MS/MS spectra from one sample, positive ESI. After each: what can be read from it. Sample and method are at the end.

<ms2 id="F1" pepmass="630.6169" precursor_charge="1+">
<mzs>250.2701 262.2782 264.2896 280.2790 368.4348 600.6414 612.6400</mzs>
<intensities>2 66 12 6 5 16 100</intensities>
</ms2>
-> Likely inorganic or metal-containing ion. (p = 0.80). Observed at 24.6 min.

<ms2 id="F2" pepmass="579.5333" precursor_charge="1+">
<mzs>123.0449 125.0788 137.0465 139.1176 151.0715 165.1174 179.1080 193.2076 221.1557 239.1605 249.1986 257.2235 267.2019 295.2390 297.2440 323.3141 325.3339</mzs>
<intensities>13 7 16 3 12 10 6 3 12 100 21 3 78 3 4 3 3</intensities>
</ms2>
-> The ion is C37H71O4+. This scan alone may not settle the call. Observed at 24.2 min.

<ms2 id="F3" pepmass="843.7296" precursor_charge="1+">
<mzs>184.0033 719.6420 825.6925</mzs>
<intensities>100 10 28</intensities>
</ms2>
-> Ion formula probably C49H100N2O6P+. This scan alone may not settle the call. Observed at 25.2 min.

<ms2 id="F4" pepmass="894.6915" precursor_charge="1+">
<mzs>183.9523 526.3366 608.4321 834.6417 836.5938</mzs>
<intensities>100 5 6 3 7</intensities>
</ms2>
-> Ion formula probably C52H97NO8P+. This scan alone may not settle the call. Much of the strong signal is not assigned to this ion. Observed at 24.4 min.

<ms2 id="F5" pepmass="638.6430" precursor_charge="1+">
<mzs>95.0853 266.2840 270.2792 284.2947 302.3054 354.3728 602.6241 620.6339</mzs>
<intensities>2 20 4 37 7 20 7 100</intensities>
<assignment>"" "C18H36N+" "" "C18H38NO+" "C18H40NO2+" "C23H48NO+" "C41H80NO+ (loss of 2 H2O)" "C41H82NO2+ (loss of H2O)"</assignment>
</ms2>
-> Likely the lipid Cer 41:0;O2 (C41H83NO3, [M+H]+). (p = 0.82). Observed at 25.2 min.

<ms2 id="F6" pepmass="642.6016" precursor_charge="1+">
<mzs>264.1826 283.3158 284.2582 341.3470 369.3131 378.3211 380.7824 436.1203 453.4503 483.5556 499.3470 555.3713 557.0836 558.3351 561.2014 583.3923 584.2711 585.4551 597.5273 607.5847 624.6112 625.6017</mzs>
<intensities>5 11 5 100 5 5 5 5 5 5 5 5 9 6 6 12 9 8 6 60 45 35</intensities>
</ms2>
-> Ion formula probably C39H80NO5+. Observed at 25.1 min.

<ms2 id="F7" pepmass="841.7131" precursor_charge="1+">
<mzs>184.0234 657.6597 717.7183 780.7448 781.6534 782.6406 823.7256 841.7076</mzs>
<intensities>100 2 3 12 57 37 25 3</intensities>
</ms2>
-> Ion formula probably C49H98N2O6P+. Observed at 24.4 min.

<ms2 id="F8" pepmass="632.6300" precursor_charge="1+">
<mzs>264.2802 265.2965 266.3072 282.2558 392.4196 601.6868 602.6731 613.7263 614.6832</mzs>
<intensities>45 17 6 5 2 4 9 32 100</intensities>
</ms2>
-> The ion is C42H82NO2+. This scan alone may not settle the call. Much of the strong signal is not assigned to this ion. Observed at 24.5 min.

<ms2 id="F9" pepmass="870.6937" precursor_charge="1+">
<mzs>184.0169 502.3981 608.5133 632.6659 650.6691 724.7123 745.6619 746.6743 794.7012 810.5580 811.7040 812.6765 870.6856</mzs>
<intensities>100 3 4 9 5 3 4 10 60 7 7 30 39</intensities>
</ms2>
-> Ion formula probably C50H97NO8P+. This scan alone may not settle the call. Observed at 24.6 min.

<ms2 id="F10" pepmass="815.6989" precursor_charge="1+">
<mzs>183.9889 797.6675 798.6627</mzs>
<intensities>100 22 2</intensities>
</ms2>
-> Ion formula probably C47H96N2O6P+. This scan alone may not settle the call. Observed at 25.4 min.

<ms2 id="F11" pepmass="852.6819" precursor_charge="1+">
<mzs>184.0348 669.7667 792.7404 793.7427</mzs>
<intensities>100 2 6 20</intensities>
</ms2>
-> The ion is C50H95NO7P+. This scan alone may not settle the call. Observed at 24.3 min.

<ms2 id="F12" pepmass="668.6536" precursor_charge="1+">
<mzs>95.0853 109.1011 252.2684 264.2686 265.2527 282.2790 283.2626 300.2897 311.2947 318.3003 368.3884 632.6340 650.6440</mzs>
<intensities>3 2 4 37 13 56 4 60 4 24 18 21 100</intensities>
<assignment>"" "" "C17H34N+" "C18H34N+" "C18H33O+" "C18H36NO+" "C18H35O2+" "C18H38NO2+" "C20H39O2+" "C18H40NO3+" "C24H50NO+" "C42H82NO2+ (loss of 2 H2O)" "C42H84NO3+ (loss of H2O)"</assignment>
</ms2>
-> Likely the lipid Cer 42:0;O3 (C42H85NO4, [M+H]+). (p = 0.74). Observed at 24.8 min.

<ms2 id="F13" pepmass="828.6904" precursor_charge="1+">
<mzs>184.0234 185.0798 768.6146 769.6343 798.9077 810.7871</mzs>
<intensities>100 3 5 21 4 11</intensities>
<assignment>"C7H6NO5+" "" "" "" "" ""</assignment>
</ms2>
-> Ion formula probably C48H94NO9+. This ion alone may not settle the call. (p = 0.64). Observed at 24.2 min.

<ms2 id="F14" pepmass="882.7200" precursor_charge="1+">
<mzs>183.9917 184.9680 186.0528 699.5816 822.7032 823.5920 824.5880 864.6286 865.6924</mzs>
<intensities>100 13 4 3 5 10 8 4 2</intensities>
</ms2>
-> Ion formula probably C52H99NO7P+. The selected precursor is its M+2 isotope peak. (p = 0.60). Observed at 25.0 min.

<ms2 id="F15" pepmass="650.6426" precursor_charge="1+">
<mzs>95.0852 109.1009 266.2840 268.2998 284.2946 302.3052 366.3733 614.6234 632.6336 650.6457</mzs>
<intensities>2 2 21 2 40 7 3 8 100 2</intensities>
<assignment>"" "" "C18H36N+" "" "C18H38NO+" "C18H40NO2+" "" "C42H80NO+ (loss of 2 H2O)" "C42H82NO2+ (loss of H2O)" "C42H84NO3+ precursor"</assignment>
</ms2>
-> Tentatively the lipid Cer 42:1;O2 (C42H83NO3, [M+H]+). (p = 0.67). Observed at 24.7 min.

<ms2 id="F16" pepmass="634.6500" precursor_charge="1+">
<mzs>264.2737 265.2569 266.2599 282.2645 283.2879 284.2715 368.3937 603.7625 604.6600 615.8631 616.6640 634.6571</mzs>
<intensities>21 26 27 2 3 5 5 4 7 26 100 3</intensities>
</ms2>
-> The ion is C42H84NO2+. This scan alone may not settle the call. Much of the strong signal is not assigned to this ion. Observed at 25.3 min.

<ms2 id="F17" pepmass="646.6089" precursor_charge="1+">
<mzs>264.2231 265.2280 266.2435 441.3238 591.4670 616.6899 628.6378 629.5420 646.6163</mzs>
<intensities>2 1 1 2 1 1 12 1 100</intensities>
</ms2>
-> Ion formula probably C42H80NO3+. This scan alone may not settle the call. Observed at 24.9 min.

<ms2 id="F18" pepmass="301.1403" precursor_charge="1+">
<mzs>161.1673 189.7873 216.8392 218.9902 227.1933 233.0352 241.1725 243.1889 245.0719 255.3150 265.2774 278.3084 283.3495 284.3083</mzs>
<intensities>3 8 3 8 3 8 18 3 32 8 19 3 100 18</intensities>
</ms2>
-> The ion is C16H22NaO4+. This ion alone may not settle the call. Much of the strong signal is not assigned to this ion. Observed at 25.2 min.

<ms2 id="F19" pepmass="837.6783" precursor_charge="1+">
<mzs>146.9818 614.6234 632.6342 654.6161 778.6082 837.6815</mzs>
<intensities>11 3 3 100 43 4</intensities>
<assignment>"C2H5NaO4P+" "" "" "" "C44H86NNaO6P+ (loss of C3H9N)" "C47H95N2NaO6P+ precursor"</assignment>
</ms2>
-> Likely the lipid SM 42:1;O2 (C47H95N2O6P, [M+Na]+). (p = 0.83). Observed at 24.3 min.

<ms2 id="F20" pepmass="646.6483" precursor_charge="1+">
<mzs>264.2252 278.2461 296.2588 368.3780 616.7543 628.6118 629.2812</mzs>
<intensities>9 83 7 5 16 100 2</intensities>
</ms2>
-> The ion is C43H84NO2+. This scan alone may not settle the call. Observed at 25.5 min.

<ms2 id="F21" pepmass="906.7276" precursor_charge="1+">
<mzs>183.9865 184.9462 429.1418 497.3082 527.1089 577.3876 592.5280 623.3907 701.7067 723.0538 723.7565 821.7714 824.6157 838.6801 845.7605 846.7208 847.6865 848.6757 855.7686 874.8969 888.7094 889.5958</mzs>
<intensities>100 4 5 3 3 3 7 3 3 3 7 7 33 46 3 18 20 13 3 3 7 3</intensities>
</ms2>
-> Ion formula probably C54H101NO7P+. This scan alone may not settle the call. Observed at 24.7 min.

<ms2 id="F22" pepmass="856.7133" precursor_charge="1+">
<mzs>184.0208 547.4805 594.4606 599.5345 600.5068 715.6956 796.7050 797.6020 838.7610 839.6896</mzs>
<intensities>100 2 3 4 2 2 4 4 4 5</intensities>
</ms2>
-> Ion formula probably C50H99NO7P+. This scan alone may not settle the call. Much of the strong signal is not assigned to this ion. Observed at 25.2 min.

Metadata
Organism or sample type: Homo sapiens
Instrument: LTQ Velos ETD
Run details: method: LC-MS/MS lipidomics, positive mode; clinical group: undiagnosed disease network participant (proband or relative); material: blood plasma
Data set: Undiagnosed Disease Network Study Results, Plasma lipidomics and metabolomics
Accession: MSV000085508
